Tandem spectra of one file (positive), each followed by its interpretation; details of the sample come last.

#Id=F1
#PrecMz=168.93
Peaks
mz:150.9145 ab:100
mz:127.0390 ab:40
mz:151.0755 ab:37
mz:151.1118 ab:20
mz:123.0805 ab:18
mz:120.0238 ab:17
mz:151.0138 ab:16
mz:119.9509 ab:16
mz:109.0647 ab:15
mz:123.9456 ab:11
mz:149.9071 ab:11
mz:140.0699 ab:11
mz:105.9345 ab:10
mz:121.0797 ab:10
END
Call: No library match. No formula scored well. Elutes at 4.2 min.

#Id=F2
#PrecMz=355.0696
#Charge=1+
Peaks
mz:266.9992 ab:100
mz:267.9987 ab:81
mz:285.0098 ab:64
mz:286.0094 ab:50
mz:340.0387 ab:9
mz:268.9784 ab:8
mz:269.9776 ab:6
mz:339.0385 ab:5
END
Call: Reads as siloxane background ion. Confidence 0.95. Elutes at 4.6 min.

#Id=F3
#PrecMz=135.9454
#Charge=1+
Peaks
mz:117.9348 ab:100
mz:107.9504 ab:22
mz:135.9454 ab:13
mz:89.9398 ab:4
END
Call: Reads as inorganic or metal-containing ion. Confidence 0.80. Elutes at 4.3 min.

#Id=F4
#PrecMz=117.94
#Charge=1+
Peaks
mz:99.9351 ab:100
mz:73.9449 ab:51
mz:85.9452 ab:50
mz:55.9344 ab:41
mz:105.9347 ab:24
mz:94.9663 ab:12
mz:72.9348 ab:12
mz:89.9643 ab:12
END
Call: Reads as inorganic or metal-containing ion. Confidence 0.80. Elutes at 4.9 min.

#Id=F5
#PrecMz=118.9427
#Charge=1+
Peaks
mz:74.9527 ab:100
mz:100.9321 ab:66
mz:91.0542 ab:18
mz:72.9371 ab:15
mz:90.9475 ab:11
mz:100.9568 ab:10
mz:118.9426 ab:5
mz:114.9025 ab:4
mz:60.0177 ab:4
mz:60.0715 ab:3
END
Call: Reads as inorganic or metal-containing ion. Confidence 0.80. Elutes at 4.5 min.

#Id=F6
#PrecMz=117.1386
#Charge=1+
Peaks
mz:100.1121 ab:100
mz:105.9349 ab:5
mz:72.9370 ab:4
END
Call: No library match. No formula scored well. Low-mass fragments fit 100.1121 C6H14N+. Elutes at 5.0 min.

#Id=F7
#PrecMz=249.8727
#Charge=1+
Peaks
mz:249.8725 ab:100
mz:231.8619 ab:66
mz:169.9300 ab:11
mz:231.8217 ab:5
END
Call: Reads as inorganic or metal-containing ion. Confidence 0.80. Elutes at 5.3 min.

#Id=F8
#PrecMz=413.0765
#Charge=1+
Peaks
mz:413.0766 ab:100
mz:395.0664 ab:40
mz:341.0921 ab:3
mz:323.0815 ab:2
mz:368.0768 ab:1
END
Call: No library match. No formula scored well. Elutes at 4.2 min.

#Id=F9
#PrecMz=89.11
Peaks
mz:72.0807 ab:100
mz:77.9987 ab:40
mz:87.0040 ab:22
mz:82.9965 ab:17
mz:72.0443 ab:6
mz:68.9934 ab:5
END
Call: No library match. No formula scored well. Elutes at 4.9 min.

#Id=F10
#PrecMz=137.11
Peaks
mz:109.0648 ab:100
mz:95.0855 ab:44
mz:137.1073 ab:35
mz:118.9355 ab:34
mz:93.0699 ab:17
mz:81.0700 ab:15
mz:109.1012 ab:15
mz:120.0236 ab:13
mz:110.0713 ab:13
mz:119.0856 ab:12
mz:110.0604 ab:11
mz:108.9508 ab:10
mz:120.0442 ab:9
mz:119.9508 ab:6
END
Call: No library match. No formula scored well. Elutes at 4.3 min.

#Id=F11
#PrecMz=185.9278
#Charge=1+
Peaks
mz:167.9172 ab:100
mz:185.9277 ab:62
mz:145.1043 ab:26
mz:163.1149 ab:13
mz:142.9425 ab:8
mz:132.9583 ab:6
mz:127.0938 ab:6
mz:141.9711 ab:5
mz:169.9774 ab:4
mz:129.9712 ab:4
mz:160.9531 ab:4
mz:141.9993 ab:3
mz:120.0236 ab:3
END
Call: Reads as inorganic or metal-containing ion. Confidence 0.80. Elutes at 4.4 min.

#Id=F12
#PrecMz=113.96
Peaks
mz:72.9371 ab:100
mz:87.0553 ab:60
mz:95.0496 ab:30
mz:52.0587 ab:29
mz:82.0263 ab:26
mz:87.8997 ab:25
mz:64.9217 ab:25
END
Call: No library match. No formula scored well. Elutes at 4.6 min.

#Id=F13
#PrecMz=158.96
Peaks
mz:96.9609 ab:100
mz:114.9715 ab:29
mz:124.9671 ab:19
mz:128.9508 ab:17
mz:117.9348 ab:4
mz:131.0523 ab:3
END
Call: Reads as inorganic or metal-containing ion. Confidence 0.80. Elutes at 4.7 min.

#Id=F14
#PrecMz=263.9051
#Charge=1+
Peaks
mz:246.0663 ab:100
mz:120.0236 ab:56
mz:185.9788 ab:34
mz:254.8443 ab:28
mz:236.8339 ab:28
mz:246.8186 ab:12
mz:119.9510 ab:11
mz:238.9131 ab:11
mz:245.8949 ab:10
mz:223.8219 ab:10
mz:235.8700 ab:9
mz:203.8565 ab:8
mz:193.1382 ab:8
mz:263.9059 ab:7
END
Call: Reads as inorganic or metal-containing ion. Confidence 0.80. Elutes at 5.0 min.

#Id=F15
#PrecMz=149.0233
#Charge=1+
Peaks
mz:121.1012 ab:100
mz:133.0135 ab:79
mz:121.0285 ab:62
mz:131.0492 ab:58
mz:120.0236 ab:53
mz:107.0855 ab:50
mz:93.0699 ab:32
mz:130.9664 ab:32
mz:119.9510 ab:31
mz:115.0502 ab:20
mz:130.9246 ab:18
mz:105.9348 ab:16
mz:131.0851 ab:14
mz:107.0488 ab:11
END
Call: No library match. No formula scored well. Elutes at 4.6 min.

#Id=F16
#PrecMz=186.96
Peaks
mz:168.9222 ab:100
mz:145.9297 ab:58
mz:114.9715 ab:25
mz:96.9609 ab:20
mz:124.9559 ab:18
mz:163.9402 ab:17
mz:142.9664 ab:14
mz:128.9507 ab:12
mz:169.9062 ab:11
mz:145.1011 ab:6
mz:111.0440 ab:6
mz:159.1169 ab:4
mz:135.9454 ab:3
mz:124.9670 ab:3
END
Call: Reads as inorganic or metal-containing ion. Confidence 0.80. Elutes at 5.2 min.

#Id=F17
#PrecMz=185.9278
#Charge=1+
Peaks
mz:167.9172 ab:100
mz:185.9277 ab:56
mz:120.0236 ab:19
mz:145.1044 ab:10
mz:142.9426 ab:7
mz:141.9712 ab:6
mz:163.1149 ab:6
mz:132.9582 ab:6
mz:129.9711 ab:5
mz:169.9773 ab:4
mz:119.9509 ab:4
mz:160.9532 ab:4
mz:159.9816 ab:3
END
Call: Reads as inorganic or metal-containing ion. Confidence 0.80. Elutes at 4.9 min.

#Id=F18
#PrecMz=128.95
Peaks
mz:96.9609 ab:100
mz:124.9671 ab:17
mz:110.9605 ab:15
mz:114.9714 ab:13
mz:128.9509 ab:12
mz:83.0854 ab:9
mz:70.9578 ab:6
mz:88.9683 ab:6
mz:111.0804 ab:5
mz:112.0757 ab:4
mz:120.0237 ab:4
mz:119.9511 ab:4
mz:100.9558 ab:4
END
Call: Reads as inorganic or metal-containing ion. Confidence 0.80. Elutes at 4.0 min.

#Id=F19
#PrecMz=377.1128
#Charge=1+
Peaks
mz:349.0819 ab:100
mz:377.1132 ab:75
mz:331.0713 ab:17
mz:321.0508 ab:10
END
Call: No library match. No formula scored well. Elutes at 3.9 min.

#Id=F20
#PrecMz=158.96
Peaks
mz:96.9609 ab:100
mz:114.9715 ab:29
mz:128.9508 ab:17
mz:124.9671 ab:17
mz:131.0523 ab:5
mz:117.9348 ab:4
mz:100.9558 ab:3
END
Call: Reads as inorganic or metal-containing ion. Confidence 0.80. Elutes at 4.1 min.

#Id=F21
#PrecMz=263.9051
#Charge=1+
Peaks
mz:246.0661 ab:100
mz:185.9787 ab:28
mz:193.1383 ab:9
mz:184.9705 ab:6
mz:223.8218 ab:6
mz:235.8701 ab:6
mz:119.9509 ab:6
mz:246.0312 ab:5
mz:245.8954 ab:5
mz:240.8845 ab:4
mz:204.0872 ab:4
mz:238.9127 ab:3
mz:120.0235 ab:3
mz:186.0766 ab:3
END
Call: Reads as inorganic or metal-containing ion. Confidence 0.80. Elutes at 4.4 min.

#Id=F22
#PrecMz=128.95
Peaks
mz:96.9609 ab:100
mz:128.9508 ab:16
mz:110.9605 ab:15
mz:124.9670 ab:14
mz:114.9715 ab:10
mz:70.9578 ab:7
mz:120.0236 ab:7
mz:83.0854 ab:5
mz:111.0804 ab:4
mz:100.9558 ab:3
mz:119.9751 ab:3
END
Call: Reads as inorganic or metal-containing ion. Confidence 0.80. Elutes at 4.5 min.

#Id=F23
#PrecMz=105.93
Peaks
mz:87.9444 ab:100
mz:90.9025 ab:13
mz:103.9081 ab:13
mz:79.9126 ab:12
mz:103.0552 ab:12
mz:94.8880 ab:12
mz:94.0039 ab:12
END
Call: Reads as inorganic or metal-containing ion. A better scan would help confirm this. Confidence 0.75. Elutes at 4.0 min.

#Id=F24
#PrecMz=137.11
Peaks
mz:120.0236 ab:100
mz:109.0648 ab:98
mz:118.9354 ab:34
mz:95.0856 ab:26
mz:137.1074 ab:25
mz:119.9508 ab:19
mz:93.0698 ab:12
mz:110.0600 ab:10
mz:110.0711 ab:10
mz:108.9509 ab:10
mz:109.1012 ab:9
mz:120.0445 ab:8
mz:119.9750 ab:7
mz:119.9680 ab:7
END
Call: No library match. No formula scored well. Elutes at 4.9 min.

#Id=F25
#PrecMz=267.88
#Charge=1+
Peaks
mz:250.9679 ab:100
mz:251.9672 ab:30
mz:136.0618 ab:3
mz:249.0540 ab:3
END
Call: Reads as inorganic or metal-containing ion. Confidence 0.80. Elutes at 5.3 min.

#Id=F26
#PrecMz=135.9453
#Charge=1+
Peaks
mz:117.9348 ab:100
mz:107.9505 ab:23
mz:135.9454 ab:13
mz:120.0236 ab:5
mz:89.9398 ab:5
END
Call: Reads as inorganic or metal-containing ion. Confidence 0.80. Elutes at 4.9 min.

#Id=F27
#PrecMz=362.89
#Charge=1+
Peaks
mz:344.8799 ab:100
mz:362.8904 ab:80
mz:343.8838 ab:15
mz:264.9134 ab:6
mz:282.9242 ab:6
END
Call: Reads as inorganic or metal-containing ion. Confidence 0.80. Elutes at 5.5 min.

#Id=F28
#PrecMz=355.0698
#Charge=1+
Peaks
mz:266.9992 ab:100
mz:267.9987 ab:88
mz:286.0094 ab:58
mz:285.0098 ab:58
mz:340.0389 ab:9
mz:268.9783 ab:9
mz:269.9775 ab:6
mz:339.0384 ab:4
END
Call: Reads as siloxane background ion. Confidence 0.95. Elutes at 4.1 min.

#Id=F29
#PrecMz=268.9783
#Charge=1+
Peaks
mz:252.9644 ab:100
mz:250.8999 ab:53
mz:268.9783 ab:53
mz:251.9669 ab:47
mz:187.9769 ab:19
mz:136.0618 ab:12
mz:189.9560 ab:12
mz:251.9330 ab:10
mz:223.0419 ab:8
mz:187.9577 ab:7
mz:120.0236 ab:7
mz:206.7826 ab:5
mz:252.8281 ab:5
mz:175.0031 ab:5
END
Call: Reads as inorganic or metal-containing ion. Confidence 0.80. Elutes at 5.1 min.

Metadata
Source given for the study: environmental samples
Acquired on: LTQ Orbitrap Velos Pro
Study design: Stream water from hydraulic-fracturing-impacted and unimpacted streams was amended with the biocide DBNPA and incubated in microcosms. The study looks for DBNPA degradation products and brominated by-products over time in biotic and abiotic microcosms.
Sample metadata: microcosm type: abiotic; time: day 14; material: stream water; treatment: DBNPA biocide; health: hydraulic fracturing impacted; setting: Alex Branch stream
Project: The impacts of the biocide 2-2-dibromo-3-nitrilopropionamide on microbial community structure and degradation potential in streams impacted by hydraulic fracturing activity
Keywords: DBNPA, small molecule, bromine, stream water, fracking, metabolite
